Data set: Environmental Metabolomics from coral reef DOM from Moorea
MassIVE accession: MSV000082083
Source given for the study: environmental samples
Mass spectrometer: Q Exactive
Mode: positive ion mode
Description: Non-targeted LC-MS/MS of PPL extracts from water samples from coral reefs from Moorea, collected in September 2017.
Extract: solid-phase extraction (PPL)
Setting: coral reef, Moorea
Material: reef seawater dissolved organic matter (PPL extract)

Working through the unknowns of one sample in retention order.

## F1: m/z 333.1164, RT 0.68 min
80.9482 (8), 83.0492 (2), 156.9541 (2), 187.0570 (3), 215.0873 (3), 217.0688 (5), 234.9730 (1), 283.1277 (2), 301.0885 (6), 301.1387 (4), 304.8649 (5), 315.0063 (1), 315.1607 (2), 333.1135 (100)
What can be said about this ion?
Small ions: 83.0492 C5H7O+.

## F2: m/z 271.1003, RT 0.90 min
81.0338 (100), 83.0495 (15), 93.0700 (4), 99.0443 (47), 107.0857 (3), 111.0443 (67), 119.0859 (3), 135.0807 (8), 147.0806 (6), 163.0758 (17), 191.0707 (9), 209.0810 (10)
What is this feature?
Small ions: 135.0807 C9H11O+, 111.0443 C6H7O2+, 99.0443 C5H7O2+, 83.0495 C5H7O+, 81.0338 C5H5O+.

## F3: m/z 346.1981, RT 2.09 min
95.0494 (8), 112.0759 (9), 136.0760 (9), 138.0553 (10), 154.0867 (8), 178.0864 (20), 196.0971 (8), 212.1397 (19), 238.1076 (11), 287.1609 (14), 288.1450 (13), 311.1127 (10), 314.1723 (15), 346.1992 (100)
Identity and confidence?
Small ions: 154.0867 C8H12NO2+, 138.0553 C7H8NO2+, 136.0760 C8H10NO+, 112.0759 C6H10NO+, 95.0494 C6H7O+. Commonly read as 136.0760 (tyrosine immonium), though other structures fit.

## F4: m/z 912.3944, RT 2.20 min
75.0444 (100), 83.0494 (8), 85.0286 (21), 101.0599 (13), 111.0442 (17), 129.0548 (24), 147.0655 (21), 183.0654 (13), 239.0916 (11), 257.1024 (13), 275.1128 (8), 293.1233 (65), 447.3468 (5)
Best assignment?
Small ions: 147.0655 C6H11O4+, 129.0548 C6H9O3+, 111.0442 C6H7O2+, 101.0599 C5H9O2+, 85.0286 C4H5O2+, 83.0494 C5H7O+, 75.0444 C3H7O2+.

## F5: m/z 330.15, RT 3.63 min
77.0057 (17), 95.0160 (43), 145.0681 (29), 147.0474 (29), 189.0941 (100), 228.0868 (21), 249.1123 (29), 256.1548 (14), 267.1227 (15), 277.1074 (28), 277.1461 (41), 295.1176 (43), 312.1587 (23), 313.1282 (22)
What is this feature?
Unassigned.

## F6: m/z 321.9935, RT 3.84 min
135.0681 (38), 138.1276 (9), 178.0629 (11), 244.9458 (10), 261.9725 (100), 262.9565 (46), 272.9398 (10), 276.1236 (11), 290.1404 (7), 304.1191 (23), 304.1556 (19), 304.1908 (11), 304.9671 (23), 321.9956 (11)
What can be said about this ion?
Unknown.

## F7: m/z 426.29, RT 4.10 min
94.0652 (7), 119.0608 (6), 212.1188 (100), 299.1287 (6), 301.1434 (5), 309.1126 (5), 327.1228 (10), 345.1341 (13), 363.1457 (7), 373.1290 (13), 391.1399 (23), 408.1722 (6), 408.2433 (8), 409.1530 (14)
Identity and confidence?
Small ions: 119.0608 C7H7N2+, 94.0652 C6H8N+.

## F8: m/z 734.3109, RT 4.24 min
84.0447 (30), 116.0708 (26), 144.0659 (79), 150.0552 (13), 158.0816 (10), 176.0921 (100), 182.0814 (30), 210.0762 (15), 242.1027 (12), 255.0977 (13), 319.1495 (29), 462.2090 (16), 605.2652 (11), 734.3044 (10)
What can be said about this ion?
Small ions: 158.0816 C7H12NO3+, 144.0659 C6H10NO3+, 116.0708 C5H10NO2+, 84.0447 C4H6NO+. Commonly read as 84.0447 (glutamate or glutamine fragment), though other structures fit.
